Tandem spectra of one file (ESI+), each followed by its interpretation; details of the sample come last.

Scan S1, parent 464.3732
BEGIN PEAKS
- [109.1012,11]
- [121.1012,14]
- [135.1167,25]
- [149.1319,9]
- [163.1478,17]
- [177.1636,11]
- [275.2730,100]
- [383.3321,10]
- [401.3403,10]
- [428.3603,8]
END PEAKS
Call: By mass alone: 163.1478 C12H19+, 149.1319 C11H17+, 135.1167 C10H15+, 121.1012 C9H13+, 109.1012 C8H13+. Observed at 7.1 min.

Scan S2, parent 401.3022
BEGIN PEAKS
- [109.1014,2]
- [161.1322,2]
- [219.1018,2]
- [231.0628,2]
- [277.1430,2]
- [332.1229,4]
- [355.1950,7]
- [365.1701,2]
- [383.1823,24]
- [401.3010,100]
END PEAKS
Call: By mass alone: 161.1322 C12H17+, 109.1014 C8H13+. Observed at 6.9 min.

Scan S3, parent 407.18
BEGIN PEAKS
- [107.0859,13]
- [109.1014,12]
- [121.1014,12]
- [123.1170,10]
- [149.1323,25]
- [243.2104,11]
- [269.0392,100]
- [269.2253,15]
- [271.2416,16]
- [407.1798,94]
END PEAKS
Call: By mass alone: 149.1323 C11H17+, 123.1170 C9H15+, 121.1014 C9H13+, 109.1014 C8H13+, 107.0859 C8H11+. Observed at 7.4 min.

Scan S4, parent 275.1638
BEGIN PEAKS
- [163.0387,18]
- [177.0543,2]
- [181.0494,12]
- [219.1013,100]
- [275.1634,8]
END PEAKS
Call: Not annotated. Observed at 6.9 min.

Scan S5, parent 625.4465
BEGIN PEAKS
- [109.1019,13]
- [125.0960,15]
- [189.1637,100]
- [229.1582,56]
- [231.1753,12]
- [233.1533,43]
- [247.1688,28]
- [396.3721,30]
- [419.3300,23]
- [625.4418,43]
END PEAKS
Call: By mass alone: 125.0960 C8H13O+. Observed at 7.1 min.

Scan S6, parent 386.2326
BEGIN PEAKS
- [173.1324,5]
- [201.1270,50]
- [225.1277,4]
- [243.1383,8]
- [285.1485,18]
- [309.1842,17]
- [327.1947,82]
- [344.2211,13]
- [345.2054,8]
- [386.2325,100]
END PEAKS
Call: By mass alone: 173.1324 C13H17+. Observed at 7.3 min.

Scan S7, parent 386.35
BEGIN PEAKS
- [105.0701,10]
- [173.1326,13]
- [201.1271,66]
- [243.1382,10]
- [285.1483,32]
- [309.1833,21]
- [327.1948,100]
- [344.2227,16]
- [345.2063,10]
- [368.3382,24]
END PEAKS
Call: By mass alone: 173.1326 C13H17+, 105.0701 C8H9+. Observed at 7.2 min.

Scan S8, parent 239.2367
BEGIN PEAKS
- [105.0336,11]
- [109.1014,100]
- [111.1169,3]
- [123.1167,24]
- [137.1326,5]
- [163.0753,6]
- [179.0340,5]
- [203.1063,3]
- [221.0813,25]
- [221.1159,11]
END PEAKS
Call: By mass alone: 137.1326 C10H17+, 123.1167 C9H15+, 109.1014 C8H13+. Observed at 6.9 min.

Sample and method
The study covers: Homo sapiens, Felis catus
Acquired on: qExactive
Extract: 70% methanol swab extract
Method: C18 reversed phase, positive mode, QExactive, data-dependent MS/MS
Project: Fermentation Festival Samples GNPS
